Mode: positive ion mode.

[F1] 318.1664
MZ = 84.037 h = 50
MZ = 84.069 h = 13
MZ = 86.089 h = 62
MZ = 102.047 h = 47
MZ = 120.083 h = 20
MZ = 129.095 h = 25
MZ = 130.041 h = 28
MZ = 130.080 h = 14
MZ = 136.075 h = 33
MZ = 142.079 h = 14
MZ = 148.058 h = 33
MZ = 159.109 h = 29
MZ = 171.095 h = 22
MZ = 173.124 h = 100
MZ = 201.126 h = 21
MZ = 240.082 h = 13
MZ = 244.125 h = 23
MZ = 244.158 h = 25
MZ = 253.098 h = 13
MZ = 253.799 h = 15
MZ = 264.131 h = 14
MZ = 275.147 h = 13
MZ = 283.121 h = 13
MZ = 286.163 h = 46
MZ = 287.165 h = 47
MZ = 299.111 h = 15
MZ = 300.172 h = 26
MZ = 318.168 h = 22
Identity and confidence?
Ion formula probably C13H24N3O6+. A better scan would help confirm this. Some main peaks are unassigned, so the spectrum may be mixed. Elutes at 1.8 min.

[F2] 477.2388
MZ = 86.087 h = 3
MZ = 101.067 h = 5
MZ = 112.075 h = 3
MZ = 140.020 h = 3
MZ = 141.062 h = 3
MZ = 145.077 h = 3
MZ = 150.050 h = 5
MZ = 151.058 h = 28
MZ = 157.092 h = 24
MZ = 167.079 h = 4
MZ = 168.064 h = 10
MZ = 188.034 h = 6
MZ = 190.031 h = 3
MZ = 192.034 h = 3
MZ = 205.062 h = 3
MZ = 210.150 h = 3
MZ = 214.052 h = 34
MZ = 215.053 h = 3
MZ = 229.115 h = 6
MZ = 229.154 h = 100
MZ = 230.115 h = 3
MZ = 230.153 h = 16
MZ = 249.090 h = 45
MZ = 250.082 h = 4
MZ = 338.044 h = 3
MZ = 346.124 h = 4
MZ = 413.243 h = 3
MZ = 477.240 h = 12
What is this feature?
Ion C20H37N4O7S+, likely [M+H]+ of C20H36N4O7S; structure open. Likely class: Polypeptides. Elutes at 1.7 min.
Ranked candidates for C20H36N4O7S [M+H]+: CCC(C)C(NC(=O)C1CCCN1C(=O)C(CCS(C)=O)NC(=O)C(N)C(C)O)C(=O)O (in silico), p=8%; CC(C)CC(NC(=O)C1CCCN1C(=O)C(CCS(C)=O)NC(=O)C(N)C(C)O)C(=O)O (in silico), p=3%; none of these, p=89%
Annotated peaks: 477.240 C20H37N4O7S+ (precursor); 250.082 C11H12N3O4+; 230.153 C15H20NO+; 229.154 C11H21N2O3+; 229.115 C5H17N4O6+; 214.052 C9H12NO3S+; 168.064 C8H10NO3+; 150.050 C3H8N3O4+

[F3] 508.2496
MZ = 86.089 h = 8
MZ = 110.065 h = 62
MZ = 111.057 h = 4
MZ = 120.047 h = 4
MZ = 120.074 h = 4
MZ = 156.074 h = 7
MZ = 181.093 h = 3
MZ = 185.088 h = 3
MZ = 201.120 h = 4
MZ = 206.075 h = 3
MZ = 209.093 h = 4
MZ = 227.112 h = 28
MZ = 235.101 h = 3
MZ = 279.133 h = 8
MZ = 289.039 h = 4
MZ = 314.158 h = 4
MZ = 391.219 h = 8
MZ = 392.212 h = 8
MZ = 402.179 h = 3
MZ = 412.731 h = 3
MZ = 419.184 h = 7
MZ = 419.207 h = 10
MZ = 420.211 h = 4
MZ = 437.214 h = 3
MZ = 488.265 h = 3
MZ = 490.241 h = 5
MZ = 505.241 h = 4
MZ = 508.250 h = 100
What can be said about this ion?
Ion C22H34N7O7+, likely [M+H]+ of C22H33N7O7; structure open. A better scan would help confirm this. Elutes at 2.1 min.
Annotated peaks: 508.250 C22H34N7O7+ (precursor); 490.241 C22H32N7O6+ (H2O lost); 437.214 C19H29N6O6+ (C3H5NO lost); 419.184 C22H23N6O3+ (H11NO4 lost); 402.179 C19H24N5O5+; 392.212 C15H30N5O7+; 209.093 C10H13N2O3+; 181.093 C4H13N4O4+

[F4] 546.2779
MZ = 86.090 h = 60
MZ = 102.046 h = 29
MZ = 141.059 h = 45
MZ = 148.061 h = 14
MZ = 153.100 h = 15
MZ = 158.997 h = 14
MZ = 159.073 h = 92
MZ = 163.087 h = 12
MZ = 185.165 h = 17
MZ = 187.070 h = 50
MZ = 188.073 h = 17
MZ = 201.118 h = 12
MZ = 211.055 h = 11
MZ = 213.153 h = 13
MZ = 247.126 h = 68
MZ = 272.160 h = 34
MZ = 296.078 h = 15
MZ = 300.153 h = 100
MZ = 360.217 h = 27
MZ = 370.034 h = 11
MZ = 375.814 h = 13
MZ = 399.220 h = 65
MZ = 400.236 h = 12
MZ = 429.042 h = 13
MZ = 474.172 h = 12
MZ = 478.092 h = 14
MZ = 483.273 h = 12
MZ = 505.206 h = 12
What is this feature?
Ion C23H40N5O10+, likely [M+H]+ of C23H39N5O10; structure open. A better scan would help confirm this. Elutes at 1.9 min.
Annotated peaks: 360.217 C21H30NO4+; 300.153 C13H22N3O5+; 272.160 C12H22N3O4+; 185.165 C10H21N2O+; 163.087 C9H11N2O+; 153.100 C6H11N5+•; 102.046 C8H6+•

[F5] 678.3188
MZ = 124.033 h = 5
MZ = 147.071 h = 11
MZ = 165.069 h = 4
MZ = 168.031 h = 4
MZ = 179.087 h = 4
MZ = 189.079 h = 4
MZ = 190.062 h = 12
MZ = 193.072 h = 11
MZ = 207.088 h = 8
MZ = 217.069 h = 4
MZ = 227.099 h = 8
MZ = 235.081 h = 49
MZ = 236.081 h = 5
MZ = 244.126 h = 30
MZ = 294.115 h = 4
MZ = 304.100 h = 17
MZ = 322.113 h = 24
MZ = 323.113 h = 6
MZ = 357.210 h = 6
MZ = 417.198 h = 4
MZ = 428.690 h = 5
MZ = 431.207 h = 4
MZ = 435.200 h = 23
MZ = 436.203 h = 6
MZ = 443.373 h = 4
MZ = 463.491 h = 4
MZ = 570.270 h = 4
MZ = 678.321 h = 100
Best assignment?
Ion formula probably C29H44N9O10+. Elutes at 1.6 min.
Annotated peaks: 678.321 C29H44N9O10+ (precursor); 294.115 C7H16N7O6+; 236.081 C14H10N3O+; 217.069 C9H13O6+; 207.088 C9H11N4O2+; 193.072 C8H9N4O2+; 165.069 C13H9+

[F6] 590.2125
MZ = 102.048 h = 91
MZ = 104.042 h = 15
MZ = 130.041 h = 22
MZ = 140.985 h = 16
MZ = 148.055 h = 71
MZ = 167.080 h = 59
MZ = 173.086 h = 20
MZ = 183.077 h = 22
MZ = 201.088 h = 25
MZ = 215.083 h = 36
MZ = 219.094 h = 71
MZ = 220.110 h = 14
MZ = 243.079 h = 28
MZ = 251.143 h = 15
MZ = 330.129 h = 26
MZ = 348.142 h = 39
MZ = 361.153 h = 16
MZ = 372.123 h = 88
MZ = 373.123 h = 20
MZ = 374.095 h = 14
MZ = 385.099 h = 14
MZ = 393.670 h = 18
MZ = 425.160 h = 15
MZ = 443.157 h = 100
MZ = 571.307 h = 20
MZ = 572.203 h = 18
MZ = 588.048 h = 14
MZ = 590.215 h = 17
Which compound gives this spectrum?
Ion C23H36N5O11S+, likely [M+H]+ of C23H35N5O11S; structure open. A better scan would help confirm this. Elutes at 2.0 min.
Ranked candidates for C23H35N5O11S [M+H]+: CSCCC(NC(=O)C1CCC(=O)N1)C(=O)NC(CCC(=O)O)C(=O)NC(C)C(=O)NC(CCC(=O)O)C(=O)O (in silico), p=15%; none of these, p=85%
Annotated peaks: 590.215 C23H36N5O11S+ (precursor); 572.203 C23H34N5O10S+ (H2O lost); 219.094 C12H15N2S+; 215.083 C9H15N2O2S+; 201.088 C8H13N2O4+; 183.077 C8H11N2O3+; 173.086 C6H13N4S+; 167.080 C8H11N2O2+; 140.985 C2H5O5S+; 130.041 C9H6O+•

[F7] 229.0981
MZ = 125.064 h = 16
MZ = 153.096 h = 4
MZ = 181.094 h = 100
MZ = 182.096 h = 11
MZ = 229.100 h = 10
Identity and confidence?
Ion formula probably C13H13N2O2+. A better scan would help confirm this. Some main peaks are unassigned, so the spectrum may be mixed. Elutes at 2.2 min.

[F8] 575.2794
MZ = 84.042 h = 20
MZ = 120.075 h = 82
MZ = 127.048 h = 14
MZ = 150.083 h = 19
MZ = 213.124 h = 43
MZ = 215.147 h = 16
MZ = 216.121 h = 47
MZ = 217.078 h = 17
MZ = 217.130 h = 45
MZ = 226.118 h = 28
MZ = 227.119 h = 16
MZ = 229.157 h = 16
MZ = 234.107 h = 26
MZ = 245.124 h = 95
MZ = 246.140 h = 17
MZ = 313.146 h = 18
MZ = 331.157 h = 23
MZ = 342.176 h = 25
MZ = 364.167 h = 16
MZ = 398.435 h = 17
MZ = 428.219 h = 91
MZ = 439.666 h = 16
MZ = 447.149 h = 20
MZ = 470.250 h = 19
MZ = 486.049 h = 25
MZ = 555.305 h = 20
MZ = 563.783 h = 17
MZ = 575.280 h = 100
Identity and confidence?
[M+H]+ of C27H38N6O8; a weak lead is NC(=O)CCC(NC(=O)C1CCCN1C(=O)C1CCCN1C(=O)C(N)Cc1ccccc1)C(=O)NC(CO)C(=O)O or something close to it. Likely class: Polypeptides. A better scan would help confirm this. Elutes at 2.0 min.
Ranked candidates for C27H38N6O8 [M+H]+: NC(=O)CCC(NC(=O)C1CCCN1C(=O)C1CCCN1C(=O)C(N)Cc1ccccc1)C(=O)NC(CO)C(=O)O, p=67%; none of these, p=33%
Annotated peaks: 575.280 C27H39N6O8+ (precursor); 470.250 C22H36N3O8+; 447.149 C20H23N4O8+; 342.176 C14H24N5O5+; 331.157 C8H23N6O8+; 246.140 C19H18+•; 245.124 C9H17N4O4+; 234.107 C8H16N3O5+; 229.157 C16H21O+; 226.118 C10H16N3O3+; 217.130 C8H17N4O3+; 213.124 C10H17N2O3+

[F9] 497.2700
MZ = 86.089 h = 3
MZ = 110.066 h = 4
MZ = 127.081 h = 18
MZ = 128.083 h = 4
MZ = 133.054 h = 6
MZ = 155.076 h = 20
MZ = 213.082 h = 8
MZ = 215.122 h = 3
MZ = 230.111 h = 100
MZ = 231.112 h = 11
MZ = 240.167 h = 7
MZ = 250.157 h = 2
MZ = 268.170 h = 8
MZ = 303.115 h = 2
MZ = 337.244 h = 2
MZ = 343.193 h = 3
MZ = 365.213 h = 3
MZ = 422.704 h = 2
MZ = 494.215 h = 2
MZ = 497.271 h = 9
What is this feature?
[M+H]+ of C22H36N6O7; a weak lead is CCC(C)C(NC(=O)C1CCCN1C(=O)CN)C(=O)N1CCCC1C(=O)NC(CC(N)=O)C(=O)O or something close to it. Elutes at 2.1 min.
Ranked candidates for C22H36N6O7 [M+H]+: CCC(C)C(NC(=O)C1CCCN1C(=O)CN)C(=O)N1CCCC1C(=O)NC(CC(N)=O)C(=O)O, p=30%; CC(C)CC(NC(=O)C1CCCN1C(=O)CN)C(=O)N1CCCC1C(=O)NC(CC(N)=O)C(=O)O (in silico), p=10%; none of these, p=60%
Annotated peaks: 497.271 C22H37N6O7+ (precursor); 268.170 C18H22NO+; 240.167 C7H22N5O4+; 231.112 C13H15N2O2+; 213.082 C4H13N4O6+

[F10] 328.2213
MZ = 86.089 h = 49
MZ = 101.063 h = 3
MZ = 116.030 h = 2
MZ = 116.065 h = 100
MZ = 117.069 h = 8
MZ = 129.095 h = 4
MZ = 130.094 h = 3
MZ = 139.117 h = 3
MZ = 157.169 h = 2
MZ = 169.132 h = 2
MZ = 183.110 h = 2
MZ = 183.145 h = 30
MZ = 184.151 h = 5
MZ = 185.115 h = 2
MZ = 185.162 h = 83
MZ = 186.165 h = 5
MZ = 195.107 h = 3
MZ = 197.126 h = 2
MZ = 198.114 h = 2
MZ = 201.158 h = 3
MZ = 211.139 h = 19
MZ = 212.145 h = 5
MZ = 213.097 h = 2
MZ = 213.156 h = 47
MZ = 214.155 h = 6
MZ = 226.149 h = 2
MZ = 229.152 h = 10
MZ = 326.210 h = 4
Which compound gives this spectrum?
The ion is C16H30N3O4+. A better scan would help confirm this. Some main peaks are unassigned, so the spectrum may be mixed. Elutes at 2.2 min.

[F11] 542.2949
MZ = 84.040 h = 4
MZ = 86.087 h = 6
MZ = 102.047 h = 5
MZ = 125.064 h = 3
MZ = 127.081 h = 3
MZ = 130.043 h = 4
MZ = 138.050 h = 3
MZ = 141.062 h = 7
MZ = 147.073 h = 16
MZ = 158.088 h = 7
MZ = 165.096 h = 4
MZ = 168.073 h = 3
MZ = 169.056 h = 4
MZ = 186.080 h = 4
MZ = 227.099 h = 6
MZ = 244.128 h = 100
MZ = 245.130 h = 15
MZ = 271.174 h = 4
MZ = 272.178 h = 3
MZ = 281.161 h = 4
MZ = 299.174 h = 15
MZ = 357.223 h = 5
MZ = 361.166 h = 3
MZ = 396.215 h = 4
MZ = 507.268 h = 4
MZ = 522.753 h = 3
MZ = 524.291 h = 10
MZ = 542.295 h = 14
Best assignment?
Ion formula probably C23H40N7O8+. A better scan would help confirm this. Elutes at 1.7 min.
Annotated peaks: 542.295 C23H40N7O8+ (precursor); 299.174 C18H23N2O2+

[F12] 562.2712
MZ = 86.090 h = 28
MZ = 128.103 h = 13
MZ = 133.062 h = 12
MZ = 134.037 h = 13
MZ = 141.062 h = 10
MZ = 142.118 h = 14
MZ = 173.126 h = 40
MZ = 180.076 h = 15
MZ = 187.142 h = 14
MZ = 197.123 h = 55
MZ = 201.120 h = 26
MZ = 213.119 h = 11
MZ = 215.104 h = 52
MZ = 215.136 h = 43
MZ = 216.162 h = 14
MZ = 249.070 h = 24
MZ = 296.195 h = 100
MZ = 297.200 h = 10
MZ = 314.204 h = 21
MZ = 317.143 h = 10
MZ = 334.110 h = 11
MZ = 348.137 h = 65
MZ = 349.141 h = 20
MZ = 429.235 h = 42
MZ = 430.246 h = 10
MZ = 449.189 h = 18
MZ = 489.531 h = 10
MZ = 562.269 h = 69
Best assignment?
Ion C23H40N5O11+, likely [M+H]+ of C23H39N5O11; structure open. A better scan would help confirm this. Elutes at 1.9 min.
Annotated peaks: 562.269 C23H40N5O11+ (precursor); 296.195 C15H26N3O3+; 216.162 C14H20N2+•; 215.104 C9H15N2O4+; 213.119 C5H17N4O5+; 197.123 C5H17N4O4+; 180.076 C8H10N3O2+

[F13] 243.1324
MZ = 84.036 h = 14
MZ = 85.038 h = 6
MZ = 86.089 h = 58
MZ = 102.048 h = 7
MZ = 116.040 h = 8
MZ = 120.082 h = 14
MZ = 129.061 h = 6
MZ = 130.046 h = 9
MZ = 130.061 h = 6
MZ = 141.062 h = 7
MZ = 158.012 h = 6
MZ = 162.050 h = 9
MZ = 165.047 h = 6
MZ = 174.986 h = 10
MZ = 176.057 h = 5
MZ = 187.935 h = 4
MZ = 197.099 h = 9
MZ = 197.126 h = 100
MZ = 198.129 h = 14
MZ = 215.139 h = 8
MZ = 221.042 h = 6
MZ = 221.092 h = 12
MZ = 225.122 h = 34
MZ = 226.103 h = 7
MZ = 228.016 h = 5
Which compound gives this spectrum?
The ion is C11H19N2O4+. A better scan would help confirm this. Elutes at 1.8 min.

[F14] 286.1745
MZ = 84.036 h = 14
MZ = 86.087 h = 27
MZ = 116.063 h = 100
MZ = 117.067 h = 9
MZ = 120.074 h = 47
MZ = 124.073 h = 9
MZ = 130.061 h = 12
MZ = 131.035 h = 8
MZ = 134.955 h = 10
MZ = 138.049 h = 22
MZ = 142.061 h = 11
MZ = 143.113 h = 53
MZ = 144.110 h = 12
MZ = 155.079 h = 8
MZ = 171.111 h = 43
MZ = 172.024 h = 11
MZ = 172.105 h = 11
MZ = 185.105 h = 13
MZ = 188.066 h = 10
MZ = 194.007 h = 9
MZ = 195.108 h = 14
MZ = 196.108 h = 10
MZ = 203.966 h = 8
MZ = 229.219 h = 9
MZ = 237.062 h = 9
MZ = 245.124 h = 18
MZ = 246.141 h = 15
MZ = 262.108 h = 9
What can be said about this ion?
The ion is C13H24N3O4+. A better scan would help confirm this. Some main peaks are unassigned, so the spectrum may be mixed. Elutes at 2.0 min.

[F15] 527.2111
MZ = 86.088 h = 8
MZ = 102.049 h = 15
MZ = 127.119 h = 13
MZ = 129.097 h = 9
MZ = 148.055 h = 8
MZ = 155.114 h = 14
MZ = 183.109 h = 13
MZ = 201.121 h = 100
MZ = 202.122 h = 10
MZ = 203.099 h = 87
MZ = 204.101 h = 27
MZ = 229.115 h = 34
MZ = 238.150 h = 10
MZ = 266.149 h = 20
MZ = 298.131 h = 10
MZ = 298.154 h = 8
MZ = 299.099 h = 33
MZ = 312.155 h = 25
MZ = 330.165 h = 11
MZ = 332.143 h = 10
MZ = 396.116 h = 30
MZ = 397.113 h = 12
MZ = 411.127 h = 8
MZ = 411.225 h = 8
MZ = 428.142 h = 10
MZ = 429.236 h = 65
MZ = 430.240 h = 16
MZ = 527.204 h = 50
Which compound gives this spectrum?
Ion C19H36N4O11P+, likely [M+H]+ of C19H35N4O11P; structure open. A better scan would help confirm this. Elutes at 2.1 min.
Annotated peaks: 527.204 C19H36N4O11P+ (precursor); 429.236 C19H33N4O7+ (H3PO4 lost); 428.142 C14H27N3O10P+ (C5H9NO lost); 411.225 C17H36N2O7P+; 411.127 C13H24N4O9P+; 396.116 C13H23N3O9P+; 332.143 C13H22N3O7+; 298.131 C13H21N3O3P+; 266.149 C13H20N3O3+; 229.115 C5H17N4O6+; 201.121 C9H17N2O3+; 183.109 C4H15N4O4+

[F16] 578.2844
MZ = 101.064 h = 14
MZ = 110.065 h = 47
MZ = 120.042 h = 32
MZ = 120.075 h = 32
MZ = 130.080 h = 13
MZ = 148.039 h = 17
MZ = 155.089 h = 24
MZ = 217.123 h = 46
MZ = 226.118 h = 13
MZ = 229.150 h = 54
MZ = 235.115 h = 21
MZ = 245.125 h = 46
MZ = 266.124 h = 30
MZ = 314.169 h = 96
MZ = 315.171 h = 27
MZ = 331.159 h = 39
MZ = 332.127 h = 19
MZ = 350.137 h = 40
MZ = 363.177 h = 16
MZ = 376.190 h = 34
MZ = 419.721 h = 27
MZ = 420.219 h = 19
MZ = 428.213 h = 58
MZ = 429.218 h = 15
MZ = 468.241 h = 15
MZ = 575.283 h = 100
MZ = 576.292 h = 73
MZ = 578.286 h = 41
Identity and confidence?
Ion formula probably C24H44N5O9S+. A better scan would help confirm this. Elutes at 2.2 min.
Annotated peaks: 578.286 C24H44N5O9S+ (precursor); 468.241 C21H34N5O7+; 350.137 C13H24N3O6S+; 332.127 C13H22N3O5S+; 331.159 C13H23N4O6+; 226.118 C10H16N3O3+; 155.089 C9H15S+; 148.039 C8H6NO2+

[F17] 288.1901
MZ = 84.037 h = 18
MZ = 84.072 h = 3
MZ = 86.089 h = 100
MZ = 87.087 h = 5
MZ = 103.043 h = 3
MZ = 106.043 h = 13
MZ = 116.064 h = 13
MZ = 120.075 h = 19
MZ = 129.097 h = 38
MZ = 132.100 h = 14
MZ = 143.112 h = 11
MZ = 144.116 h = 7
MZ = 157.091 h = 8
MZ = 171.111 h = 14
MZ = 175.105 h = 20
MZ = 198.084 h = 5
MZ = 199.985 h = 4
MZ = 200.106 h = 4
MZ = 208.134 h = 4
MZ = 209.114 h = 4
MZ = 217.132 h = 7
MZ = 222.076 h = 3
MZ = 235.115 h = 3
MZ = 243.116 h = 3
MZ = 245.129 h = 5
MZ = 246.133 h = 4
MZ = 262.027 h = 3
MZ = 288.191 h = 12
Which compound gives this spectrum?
Ion formula probably C13H26N3O4+. A better scan would help confirm this. Some main peaks are unassigned, so the spectrum may be mixed. Elutes at 2.1 min.

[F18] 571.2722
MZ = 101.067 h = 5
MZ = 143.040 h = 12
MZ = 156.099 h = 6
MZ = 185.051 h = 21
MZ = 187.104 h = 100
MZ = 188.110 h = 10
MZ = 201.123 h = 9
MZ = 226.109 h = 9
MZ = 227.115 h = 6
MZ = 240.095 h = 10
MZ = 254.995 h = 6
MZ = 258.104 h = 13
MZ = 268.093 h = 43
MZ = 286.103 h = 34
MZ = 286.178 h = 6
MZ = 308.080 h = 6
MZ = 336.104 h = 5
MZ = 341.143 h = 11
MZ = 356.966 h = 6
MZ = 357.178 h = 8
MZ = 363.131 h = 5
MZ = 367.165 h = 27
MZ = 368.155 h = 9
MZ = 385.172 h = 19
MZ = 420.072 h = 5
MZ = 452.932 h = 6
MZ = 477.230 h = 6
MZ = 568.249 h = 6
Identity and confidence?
Ion C24H39N6O10+, likely [M+H]+ of C24H38N6O10; structure open. A better scan would help confirm this. Elutes at 1.9 min.
Annotated peaks: 367.165 C21H23N2O4+; 286.103 C11H16N3O6+; 268.093 C11H14N3O5+; 258.104 C5H16N5O7+; 226.109 C12H12N5+; 201.123 C9H17N2O3+

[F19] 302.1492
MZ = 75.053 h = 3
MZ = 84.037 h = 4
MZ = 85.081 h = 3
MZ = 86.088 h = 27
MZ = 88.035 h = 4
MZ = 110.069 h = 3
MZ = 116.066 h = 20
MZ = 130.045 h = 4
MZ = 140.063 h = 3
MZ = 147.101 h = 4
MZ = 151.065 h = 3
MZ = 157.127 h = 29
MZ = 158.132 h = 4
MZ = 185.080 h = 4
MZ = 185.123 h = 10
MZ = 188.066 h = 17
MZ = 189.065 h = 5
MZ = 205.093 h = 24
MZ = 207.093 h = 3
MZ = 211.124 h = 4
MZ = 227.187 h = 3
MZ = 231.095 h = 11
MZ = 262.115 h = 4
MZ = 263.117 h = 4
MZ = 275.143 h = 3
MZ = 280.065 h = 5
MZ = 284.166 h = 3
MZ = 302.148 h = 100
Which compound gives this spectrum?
Ion formula probably C16H20N3O3+. A better scan would help confirm this. Some main peaks are unassigned, so the spectrum may be mixed. Elutes at 1.9 min.

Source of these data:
Organism listed for the study: Homo sapiens
Mass spectrometer: maXis
Material: culture supernatant
Strain: Lactobacillus reuteri CF48-3A
Medium: tryptic soy broth
Extract: SPE, 100% methanol elution
Method: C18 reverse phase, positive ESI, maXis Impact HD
Setting: aerobic
Project: HMP cultures full set
Accession: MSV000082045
